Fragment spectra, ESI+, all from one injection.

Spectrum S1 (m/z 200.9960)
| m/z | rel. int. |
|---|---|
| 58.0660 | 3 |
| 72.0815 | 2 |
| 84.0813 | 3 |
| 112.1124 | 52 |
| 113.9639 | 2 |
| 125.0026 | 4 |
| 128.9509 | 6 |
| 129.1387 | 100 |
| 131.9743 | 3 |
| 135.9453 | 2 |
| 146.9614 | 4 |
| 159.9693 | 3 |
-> Formula: undetermined. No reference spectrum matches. Observed at 1.1 min.

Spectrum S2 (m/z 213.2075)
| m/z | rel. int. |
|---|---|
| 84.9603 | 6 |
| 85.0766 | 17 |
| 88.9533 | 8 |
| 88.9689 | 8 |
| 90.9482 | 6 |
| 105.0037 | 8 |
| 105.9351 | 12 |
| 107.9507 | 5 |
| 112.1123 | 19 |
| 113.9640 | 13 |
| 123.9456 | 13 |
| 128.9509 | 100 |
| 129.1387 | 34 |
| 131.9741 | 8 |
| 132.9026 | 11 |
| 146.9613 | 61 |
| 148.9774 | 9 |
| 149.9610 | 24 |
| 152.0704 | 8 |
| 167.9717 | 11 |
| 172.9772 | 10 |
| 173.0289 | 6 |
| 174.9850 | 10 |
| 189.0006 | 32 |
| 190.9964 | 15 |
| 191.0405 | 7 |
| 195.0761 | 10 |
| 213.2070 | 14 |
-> Ion formula probably C11H25N4+. The call may need more than this one scan. Some main peaks are unassigned, so the spectrum may be mixed. Observed at 1.1 min.

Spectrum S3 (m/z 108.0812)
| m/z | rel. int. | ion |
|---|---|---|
| 86.0069 | 3 |  |
| 87.0046 | 43 |  |
| 93.0578 | 100 | C6H7N+• |
| 94.0610 | 7 |  |
| 96.0098 | 15 |  |
| 108.0811 | 93 | C7H10N+ precursor |
-> Likely N-Methylaniline, CNc1ccccc1 or a close isomer (C7H9N, [M+H]+). Class: Organonitrogen compounds. Estimated probability 0.83. Observed at 1.1 min.
Ranked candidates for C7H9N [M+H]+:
  N-Methylaniline, CNc1ccccc1, p=0.46
  none of these, p=0.54

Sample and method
Source: Streptomyces nojiriensis
Mass spectrometer: Q Exactive HF
Study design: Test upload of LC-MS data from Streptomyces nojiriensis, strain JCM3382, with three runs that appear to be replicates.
Strain: JCM3382
Data set: Test upload 20210730 test Data set
